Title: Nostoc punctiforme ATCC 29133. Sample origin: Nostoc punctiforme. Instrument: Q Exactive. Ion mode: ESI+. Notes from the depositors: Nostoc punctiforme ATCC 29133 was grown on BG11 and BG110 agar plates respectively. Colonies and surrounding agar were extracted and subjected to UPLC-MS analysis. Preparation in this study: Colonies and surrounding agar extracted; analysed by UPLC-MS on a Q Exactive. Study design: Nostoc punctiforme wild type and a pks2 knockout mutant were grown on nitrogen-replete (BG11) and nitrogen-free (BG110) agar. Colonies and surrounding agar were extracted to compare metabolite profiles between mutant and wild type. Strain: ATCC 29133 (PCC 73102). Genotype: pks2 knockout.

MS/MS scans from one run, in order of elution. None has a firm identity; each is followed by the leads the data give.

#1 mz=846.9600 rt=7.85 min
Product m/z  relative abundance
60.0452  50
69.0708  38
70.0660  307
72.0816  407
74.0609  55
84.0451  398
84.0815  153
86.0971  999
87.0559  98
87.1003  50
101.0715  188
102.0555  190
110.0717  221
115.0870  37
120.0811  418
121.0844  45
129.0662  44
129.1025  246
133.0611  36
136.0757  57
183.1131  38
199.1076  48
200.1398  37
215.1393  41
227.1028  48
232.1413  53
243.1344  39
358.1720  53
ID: Fragments with one fitting formula: 110.0717 C5H8N3+, 102.0555 C4H8NO2+, 101.0715 C4H9N2O+, 87.0559 C3H7N2O+, 86.0971 C5H12N+, 84.0815 C5H10N+, 84.0451 C4H6NO+, 74.0609 C3H8NO+, 72.0816 C4H10N+, 70.0660 C4H8N+, 60.0452 C2H6NO+.

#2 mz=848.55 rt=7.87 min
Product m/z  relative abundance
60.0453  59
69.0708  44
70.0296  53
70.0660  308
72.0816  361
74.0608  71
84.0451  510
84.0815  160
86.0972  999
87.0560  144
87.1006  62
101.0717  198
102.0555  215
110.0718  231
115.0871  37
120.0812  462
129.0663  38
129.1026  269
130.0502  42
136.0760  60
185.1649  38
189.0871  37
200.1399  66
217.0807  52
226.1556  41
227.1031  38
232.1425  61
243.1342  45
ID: Fragments with one fitting formula: 136.0760 C8H10NO+, 102.0555 C4H8NO2+, 101.0717 C4H9N2O+, 87.0560 C3H7N2O+, 86.0972 C5H12N+, 84.0815 C5H10N+, 84.0451 C4H6NO+, 74.0608 C3H8NO+, 72.0816 C4H10N+, 70.0660 C4H8N+, 70.0296 C3H4NO+, 60.0453 C2H6NO+.

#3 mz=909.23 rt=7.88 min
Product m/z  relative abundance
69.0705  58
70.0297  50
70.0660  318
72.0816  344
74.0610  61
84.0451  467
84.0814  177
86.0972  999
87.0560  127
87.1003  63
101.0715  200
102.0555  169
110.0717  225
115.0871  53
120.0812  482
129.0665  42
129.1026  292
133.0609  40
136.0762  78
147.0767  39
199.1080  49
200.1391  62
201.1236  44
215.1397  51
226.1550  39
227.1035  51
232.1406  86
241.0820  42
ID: Fragments with one fitting formula: 136.0762 C8H10NO+, 115.0871 C5H11N2O+, 110.0717 C5H8N3+, 102.0555 C4H8NO2+, 101.0715 C4H9N2O+, 87.0560 C3H7N2O+, 86.0972 C5H12N+, 84.0814 C5H10N+, 84.0451 C4H6NO+, 72.0816 C4H10N+, 70.0660 C4H8N+, 69.0705 C5H9+.

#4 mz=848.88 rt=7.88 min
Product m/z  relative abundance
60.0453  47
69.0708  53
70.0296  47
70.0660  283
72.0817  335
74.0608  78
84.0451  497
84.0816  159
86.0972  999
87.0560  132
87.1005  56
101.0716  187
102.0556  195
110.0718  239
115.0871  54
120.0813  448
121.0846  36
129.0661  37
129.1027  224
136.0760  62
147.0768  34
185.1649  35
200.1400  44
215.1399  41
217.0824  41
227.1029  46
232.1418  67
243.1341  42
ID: Fragments with one fitting formula: 136.0760 C8H10NO+, 115.0871 C5H11N2O+, 102.0556 C4H8NO2+, 101.0716 C4H9N2O+, 87.0560 C3H7N2O+, 86.0972 C5H12N+, 84.0816 C5H10N+, 84.0451 C4H6NO+, 74.0608 C3H8NO+, 72.0817 C4H10N+, 70.0660 C4H8N+, 69.0708 C5H9+.

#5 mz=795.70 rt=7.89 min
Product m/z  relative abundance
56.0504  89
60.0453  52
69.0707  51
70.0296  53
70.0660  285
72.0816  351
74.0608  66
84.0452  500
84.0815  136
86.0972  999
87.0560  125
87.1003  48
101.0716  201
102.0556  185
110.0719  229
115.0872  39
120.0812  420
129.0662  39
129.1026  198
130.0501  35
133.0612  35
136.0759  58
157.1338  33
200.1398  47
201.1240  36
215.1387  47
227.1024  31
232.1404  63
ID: Fragments with one fitting formula: 136.0759 C8H10NO+, 102.0556 C4H8NO2+, 101.0716 C4H9N2O+, 87.0560 C3H7N2O+, 86.0972 C5H12N+, 84.0815 C5H10N+, 84.0452 C4H6NO+, 74.0608 C3H8NO+, 72.0816 C4H10N+, 70.0660 C4H8N+, 70.0296 C3H4NO+, 69.0707 C5H9+, 60.0453 C2H6NO+.

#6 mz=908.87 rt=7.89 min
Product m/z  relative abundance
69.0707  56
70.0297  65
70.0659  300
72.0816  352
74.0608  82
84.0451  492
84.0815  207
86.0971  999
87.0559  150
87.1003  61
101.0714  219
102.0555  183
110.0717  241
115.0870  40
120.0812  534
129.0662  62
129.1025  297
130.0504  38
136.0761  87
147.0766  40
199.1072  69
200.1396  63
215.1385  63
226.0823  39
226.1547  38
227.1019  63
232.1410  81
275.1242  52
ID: Fragments with one fitting formula: 136.0761 C8H10NO+, 129.0662 C5H9N2O2+, 110.0717 C5H8N3+, 102.0555 C4H8NO2+, 101.0714 C4H9N2O+, 87.0559 C3H7N2O+, 86.0971 C5H12N+, 84.0815 C5H10N+, 84.0451 C4H6NO+, 74.0608 C3H8NO+, 72.0816 C4H10N+, 70.0659 C4H8N+, 70.0297 C3H4NO+, 69.0707 C5H9+.

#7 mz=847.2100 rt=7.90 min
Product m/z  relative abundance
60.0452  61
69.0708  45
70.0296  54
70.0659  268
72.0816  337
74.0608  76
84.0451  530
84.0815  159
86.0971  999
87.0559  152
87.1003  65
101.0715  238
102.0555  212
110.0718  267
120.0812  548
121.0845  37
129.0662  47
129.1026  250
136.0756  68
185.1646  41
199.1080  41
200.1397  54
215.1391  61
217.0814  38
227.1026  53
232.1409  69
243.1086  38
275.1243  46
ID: Fragments with one fitting formula: 102.0555 C4H8NO2+, 101.0715 C4H9N2O+, 87.0559 C3H7N2O+, 86.0971 C5H12N+, 84.0815 C5H10N+, 84.0451 C4H6NO+, 74.0608 C3H8NO+, 72.0816 C4H10N+, 70.0659 C4H8N+, 70.0296 C3H4NO+, 60.0452 C2H6NO+.

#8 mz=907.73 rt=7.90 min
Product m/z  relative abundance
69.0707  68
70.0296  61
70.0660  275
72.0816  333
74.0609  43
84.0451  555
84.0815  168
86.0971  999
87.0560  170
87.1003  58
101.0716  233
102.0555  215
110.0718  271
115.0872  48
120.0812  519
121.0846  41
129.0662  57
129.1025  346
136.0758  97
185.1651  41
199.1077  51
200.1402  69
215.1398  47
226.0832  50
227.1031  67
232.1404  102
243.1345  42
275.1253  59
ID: Fragments with one fitting formula: 129.0662 C5H9N2O2+, 102.0555 C4H8NO2+, 101.0716 C4H9N2O+, 87.0560 C3H7N2O+, 86.0971 C5H12N+, 84.0815 C5H10N+, 84.0451 C4H6NO+, 72.0816 C4H10N+, 70.0660 C4H8N+, 70.0296 C3H4NO+, 69.0707 C5H9+.

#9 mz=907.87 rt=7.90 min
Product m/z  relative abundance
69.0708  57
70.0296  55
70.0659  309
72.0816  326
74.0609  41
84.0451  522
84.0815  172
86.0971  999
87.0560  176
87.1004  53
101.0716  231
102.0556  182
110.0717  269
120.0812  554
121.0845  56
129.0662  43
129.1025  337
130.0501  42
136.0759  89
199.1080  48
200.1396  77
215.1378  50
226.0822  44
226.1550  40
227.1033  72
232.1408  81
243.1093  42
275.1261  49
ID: Fragments with one fitting formula: 136.0759 C8H10NO+, 110.0717 C5H8N3+, 102.0556 C4H8NO2+, 101.0716 C4H9N2O+, 87.0560 C3H7N2O+, 86.0971 C5H12N+, 84.0815 C5H10N+, 84.0451 C4H6NO+, 72.0816 C4H10N+, 70.0659 C4H8N+, 70.0296 C3H4NO+, 69.0708 C5H9+.

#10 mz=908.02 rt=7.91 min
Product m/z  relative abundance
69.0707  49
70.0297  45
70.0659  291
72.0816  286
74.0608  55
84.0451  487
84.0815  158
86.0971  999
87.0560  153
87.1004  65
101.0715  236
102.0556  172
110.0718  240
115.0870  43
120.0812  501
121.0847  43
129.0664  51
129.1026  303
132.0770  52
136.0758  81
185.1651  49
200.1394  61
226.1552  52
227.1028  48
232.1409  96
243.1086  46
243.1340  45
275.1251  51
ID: Fragments with one fitting formula: 129.0664 C5H9N2O2+, 102.0556 C4H8NO2+, 101.0715 C4H9N2O+, 87.0560 C3H7N2O+, 86.0971 C5H12N+, 84.0815 C5H10N+, 84.0451 C4H6NO+, 74.0608 C3H8NO+, 72.0816 C4H10N+, 70.0659 C4H8N+.

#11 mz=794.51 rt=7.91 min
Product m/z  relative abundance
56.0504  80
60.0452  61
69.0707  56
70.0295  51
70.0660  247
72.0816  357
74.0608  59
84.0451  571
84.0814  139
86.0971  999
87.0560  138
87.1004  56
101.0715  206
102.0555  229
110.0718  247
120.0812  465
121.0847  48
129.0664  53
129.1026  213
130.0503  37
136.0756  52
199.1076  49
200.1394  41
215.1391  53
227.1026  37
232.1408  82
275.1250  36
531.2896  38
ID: Fragments with one fitting formula: 129.0664 C5H9N2O2+, 102.0555 C4H8NO2+, 101.0715 C4H9N2O+, 87.0560 C3H7N2O+, 86.0971 C5H12N+, 84.0814 C5H10N+, 84.0451 C4H6NO+, 74.0608 C3H8NO+, 72.0816 C4H10N+, 70.0660 C4H8N+, 70.0295 C3H4NO+, 69.0707 C5H9+, 60.0452 C2H6NO+, 56.0504 C3H6N+.

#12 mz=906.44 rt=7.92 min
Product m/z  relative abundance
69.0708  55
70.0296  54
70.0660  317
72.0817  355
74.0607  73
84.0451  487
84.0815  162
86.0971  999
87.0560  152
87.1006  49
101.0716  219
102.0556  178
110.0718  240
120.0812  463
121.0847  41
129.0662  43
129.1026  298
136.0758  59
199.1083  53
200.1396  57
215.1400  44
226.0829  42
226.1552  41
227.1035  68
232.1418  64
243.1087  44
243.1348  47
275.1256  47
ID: Fragments with one fitting formula: 102.0556 C4H8NO2+, 101.0716 C4H9N2O+, 87.0560 C3H7N2O+, 86.0971 C5H12N+, 84.0815 C5H10N+, 84.0451 C4H6NO+, 74.0607 C3H8NO+, 72.0817 C4H10N+, 70.0660 C4H8N+, 70.0296 C3H4NO+, 69.0708 C5H9+.

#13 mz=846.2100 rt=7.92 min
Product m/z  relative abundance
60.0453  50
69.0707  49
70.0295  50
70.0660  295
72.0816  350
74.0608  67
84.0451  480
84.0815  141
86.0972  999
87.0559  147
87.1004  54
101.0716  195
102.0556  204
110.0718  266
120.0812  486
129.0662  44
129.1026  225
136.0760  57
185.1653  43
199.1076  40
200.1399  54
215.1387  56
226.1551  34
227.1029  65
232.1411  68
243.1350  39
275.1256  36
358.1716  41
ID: Fragments with one fitting formula: 136.0760 C8H10NO+, 102.0556 C4H8NO2+, 101.0716 C4H9N2O+, 87.0559 C3H7N2O+, 86.0972 C5H12N+, 84.0815 C5H10N+, 84.0451 C4H6NO+, 74.0608 C3H8NO+, 72.0816 C4H10N+, 70.0660 C4H8N+, 70.0295 C3H4NO+.

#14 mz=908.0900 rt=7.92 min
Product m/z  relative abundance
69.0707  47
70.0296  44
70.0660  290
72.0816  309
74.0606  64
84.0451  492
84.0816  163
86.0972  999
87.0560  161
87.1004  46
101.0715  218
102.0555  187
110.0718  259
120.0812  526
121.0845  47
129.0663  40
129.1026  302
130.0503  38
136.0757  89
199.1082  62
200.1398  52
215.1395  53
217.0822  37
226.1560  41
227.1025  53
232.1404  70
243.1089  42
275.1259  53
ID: Fragments with one fitting formula: 102.0555 C4H8NO2+, 101.0715 C4H9N2O+, 87.0560 C3H7N2O+, 86.0972 C5H12N+, 84.0816 C5H10N+, 84.0451 C4H6NO+, 74.0606 C3H8NO+, 72.0816 C4H10N+, 70.0660 C4H8N+.

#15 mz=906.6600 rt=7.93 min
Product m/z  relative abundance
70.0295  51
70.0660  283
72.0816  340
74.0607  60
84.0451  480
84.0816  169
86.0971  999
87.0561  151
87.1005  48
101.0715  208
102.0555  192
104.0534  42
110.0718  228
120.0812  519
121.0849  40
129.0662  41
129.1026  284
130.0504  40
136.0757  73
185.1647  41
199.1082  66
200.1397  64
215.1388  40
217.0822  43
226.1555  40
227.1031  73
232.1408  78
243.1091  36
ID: Fragments with one fitting formula: 102.0555 C4H8NO2+, 101.0715 C4H9N2O+, 87.0561 C3H7N2O+, 86.0971 C5H12N+, 84.0816 C5H10N+, 84.0451 C4H6NO+, 74.0607 C3H8NO+, 72.0816 C4H10N+, 70.0660 C4H8N+, 70.0295 C3H4NO+.
